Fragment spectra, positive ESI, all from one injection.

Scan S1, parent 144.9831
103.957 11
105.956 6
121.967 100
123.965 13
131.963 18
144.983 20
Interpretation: Likely inorganic or metal-containing ion. It comes off at 9.8 min.

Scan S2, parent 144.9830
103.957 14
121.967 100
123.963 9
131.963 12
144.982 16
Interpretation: Likely inorganic or metal-containing ion. A better scan would help confirm this. It comes off at 9.9 min.

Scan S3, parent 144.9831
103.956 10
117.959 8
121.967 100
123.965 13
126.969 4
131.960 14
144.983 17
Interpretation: Likely inorganic or metal-containing ion. It comes off at 9.9 min.

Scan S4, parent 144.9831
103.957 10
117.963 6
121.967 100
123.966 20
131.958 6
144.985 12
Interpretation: Likely inorganic or metal-containing ion. It comes off at 9.8 min.

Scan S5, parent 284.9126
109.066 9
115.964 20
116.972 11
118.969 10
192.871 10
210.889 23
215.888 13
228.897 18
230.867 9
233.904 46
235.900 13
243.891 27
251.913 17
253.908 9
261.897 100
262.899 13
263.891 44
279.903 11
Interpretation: Likely inorganic or metal-containing ion. It comes off at 9.3 min.

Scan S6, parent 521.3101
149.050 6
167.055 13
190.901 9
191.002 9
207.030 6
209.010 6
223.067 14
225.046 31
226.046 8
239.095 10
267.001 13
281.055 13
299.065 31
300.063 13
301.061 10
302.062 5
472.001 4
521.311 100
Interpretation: No confident match or formula. It comes off at 9.8 min.

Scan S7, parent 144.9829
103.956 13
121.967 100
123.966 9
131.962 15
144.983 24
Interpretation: Likely inorganic or metal-containing ion. It comes off at 9.8 min.

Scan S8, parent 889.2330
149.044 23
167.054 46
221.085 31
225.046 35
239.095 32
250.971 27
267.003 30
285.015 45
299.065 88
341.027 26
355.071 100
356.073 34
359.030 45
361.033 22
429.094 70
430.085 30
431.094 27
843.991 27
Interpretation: Likely siloxane background ion. A better scan would help confirm this. It comes off at 9.9 min.

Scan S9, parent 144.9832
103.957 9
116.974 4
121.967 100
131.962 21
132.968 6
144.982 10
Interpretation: Likely inorganic or metal-containing ion. It comes off at 9.5 min.

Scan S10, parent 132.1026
79.000 6
86.096 100 C5H12N+ loss of CH2O2
88.008 9
92.904 9
97.009 8
107.011 6
109.021 5
115.965 7
132.103 13 precursor
Interpretation: C6H14NO2+; most likely C6H13NO2 as [M+H]+. No structure assigned. Likely class: Carboxylic acids and derivatives. A better scan would help confirm this. It comes off at 9.4 min.
Structure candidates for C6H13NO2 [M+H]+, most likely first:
Leucine, CC(C)CC(N)C(=O)O 0.12
Isoleucine, CCC(C)C(N)C(=O)O 0.04
not listed 0.84

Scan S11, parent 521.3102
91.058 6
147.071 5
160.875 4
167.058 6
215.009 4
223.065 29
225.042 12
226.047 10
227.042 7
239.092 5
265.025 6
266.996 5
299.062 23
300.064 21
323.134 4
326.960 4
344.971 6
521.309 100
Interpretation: Likely siloxane background ion. A better scan would help confirm this. It comes off at 9.8 min.

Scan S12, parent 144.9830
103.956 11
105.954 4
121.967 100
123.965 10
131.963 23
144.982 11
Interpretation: Likely inorganic or metal-containing ion. It comes off at 9.7 min.

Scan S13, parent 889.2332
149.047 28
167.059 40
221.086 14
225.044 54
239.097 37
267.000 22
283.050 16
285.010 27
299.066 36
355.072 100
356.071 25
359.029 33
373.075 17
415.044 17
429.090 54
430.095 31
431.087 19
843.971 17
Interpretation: Likely siloxane background ion. A better scan would help confirm this. It comes off at 9.8 min.

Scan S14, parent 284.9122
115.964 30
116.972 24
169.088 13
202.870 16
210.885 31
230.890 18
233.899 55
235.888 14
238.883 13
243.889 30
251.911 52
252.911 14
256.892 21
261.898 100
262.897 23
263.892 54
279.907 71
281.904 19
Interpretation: Likely inorganic or metal-containing ion. It comes off at 9.4 min.

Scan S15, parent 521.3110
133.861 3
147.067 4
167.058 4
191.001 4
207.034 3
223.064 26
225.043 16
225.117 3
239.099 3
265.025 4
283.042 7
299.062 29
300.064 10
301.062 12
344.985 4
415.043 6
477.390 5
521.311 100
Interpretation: Likely siloxane background ion. A better scan would help confirm this. It comes off at 9.8 min.

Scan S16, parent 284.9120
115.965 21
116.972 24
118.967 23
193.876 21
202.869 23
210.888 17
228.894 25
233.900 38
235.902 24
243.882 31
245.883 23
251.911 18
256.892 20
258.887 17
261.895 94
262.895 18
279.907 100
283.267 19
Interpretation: Likely inorganic or metal-containing ion. It comes off at 9.4 min.

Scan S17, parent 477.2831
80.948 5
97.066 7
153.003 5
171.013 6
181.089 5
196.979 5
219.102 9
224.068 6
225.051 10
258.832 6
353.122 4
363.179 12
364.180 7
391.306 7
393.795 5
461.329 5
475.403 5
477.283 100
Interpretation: Best ion formula, uncertain: C25H42NaO7+. It comes off at 9.5 min.

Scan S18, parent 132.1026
86.097 100 C5H12N+ loss of CH2O2
88.006 7
89.002 5
97.011 13
100.012 4
106.015 5
107.014 4
115.961 9
124.967 4
132.104 25 precursor
Interpretation: Tentatively Leucine, CC(C)CC(N)C(=O)O or a related isomer (C6H13NO2, [M+H]+). A better scan would help confirm this. It comes off at 9.4 min.
Structure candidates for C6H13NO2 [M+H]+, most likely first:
Leucine, CC(C)CC(N)C(=O)O 0.64
Isoleucine, CCC(C)C(N)C(=O)O 0.05
not listed 0.31

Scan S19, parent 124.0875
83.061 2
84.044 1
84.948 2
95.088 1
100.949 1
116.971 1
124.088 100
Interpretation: Best ion formula, uncertain: C6H10N3+. It comes off at 9.6 min.

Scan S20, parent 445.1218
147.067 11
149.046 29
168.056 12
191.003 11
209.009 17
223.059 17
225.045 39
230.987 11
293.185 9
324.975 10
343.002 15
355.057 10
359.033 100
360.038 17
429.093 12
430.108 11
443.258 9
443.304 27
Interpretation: Best ion formula, uncertain: C20H26KN2O5S+. A better scan would help confirm this. It comes off at 9.5 min.

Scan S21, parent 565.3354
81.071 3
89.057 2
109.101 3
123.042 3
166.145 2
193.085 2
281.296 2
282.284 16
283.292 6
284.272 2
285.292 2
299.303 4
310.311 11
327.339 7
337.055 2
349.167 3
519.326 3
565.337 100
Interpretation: Low-mass fragments fit 109.101 C8H13+. It comes off at 9.7 min.

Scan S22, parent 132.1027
79.001 8
86.097 100 C5H12N+ loss of CH2O2
88.006 13
98.009 9
106.017 7
115.965 9
121.967 5
132.103 29 precursor
Interpretation: Tentatively Leucine, CC(C)CC(N)C(=O)O or a related isomer (C6H13NO2, [M+H]+). It comes off at 9.5 min.
Structure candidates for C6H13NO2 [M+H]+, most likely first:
Leucine, CC(C)CC(N)C(=O)O 0.51
Isoleucine, CCC(C)C(N)C(=O)O 0.07
not listed 0.42

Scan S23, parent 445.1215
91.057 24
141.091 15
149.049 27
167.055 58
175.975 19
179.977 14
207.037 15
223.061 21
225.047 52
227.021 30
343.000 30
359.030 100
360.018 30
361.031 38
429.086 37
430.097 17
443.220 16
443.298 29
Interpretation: Best ion formula, uncertain: C20H26KN2O5S+. A better scan would help confirm this. It comes off at 9.6 min.

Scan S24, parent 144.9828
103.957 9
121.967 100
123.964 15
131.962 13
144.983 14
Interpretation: Likely inorganic or metal-containing ion. It comes off at 9.7 min.

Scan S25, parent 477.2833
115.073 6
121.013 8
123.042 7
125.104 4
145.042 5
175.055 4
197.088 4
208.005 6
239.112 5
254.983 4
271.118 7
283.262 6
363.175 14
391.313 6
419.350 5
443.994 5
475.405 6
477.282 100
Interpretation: Best ion formula, uncertain: C25H42NaO7+. It comes off at 9.7 min.

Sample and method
Acquired on: maXis
Run type: blank
Study: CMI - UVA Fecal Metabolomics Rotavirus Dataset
